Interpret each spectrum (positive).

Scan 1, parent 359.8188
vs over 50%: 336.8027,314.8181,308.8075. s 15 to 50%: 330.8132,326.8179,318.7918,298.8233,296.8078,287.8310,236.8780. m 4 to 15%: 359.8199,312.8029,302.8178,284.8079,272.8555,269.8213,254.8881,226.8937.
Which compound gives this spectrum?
Likely inorganic or metal-containing ion. Eluted at 538 s.

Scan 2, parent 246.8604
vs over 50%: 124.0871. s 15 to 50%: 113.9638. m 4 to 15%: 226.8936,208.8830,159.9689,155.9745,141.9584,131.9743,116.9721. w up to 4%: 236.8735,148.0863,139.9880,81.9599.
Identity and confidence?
Likely inorganic or metal-containing ion. Eluted at 539 s.

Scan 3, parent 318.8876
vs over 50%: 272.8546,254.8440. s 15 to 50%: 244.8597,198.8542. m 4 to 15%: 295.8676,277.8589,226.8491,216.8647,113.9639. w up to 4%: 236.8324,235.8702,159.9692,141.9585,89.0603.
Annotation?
Likely inorganic or metal-containing ion. Eluted at 539 s.

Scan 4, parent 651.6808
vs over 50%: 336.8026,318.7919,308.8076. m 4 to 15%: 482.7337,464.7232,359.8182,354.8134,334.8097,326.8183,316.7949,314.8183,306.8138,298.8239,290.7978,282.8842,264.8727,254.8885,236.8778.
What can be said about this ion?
Likely inorganic or metal-containing ion. Eluted at 539 s.

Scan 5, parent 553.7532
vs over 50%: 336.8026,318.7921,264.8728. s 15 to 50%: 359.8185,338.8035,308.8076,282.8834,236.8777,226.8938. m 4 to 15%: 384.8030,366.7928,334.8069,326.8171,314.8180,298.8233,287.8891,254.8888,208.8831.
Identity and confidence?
Likely inorganic or metal-containing ion. Eluted at 539 s.

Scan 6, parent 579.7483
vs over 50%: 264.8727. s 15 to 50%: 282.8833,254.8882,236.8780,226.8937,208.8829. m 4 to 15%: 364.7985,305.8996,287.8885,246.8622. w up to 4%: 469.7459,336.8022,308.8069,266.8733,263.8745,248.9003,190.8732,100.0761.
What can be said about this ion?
Likely inorganic or metal-containing ion. Eluted at 540 s.

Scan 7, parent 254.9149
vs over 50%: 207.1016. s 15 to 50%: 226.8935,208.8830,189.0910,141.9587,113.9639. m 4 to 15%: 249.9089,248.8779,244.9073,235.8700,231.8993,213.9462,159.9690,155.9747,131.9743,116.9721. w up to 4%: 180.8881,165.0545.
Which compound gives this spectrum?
Likely inorganic or metal-containing ion. Eluted at 540 s.

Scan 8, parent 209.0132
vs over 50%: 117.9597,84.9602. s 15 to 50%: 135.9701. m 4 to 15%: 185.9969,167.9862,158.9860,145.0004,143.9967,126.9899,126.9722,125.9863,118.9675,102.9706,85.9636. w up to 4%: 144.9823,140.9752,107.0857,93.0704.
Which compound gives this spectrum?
Likely inorganic or metal-containing ion. Eluted at 541 s.

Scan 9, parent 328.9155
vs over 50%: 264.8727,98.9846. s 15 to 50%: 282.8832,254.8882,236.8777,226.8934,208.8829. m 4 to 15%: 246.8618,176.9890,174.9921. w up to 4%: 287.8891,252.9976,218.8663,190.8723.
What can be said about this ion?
Likely inorganic or metal-containing ion. Eluted at 588 s.

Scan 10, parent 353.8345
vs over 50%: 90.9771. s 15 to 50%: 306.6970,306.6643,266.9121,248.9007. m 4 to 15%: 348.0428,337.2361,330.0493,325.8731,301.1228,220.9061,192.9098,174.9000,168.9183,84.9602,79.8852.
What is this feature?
Likely inorganic or metal-containing ion. Eluted at 605 s.

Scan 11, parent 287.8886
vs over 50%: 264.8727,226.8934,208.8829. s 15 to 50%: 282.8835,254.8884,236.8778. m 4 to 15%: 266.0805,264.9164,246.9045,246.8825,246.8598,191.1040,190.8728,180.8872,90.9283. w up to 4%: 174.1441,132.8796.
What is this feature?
Likely inorganic or metal-containing ion. Eluted at 625 s.

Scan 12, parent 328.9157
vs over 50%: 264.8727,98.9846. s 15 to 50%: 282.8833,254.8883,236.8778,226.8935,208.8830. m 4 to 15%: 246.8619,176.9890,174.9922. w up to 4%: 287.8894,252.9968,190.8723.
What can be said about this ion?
Likely inorganic or metal-containing ion. Eluted at 643 s.

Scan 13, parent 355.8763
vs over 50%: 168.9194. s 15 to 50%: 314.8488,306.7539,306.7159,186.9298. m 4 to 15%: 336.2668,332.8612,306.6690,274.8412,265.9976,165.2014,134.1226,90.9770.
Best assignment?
Likely inorganic or metal-containing ion. Eluted at 698 s.

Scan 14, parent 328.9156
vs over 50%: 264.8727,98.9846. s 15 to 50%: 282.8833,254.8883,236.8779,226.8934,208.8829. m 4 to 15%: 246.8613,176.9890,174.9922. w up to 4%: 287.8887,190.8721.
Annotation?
Likely inorganic or metal-containing ion. Eluted at 704 s.

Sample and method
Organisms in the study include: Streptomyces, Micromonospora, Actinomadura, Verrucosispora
Instrument: Q Exactive
Sample: time: 7 days; material: bacterial culture crude extract; extract: ethyl acetate; medium: medium A1; method: Q Exactive, C18, positive mode; strain: PTE-001
Dataset: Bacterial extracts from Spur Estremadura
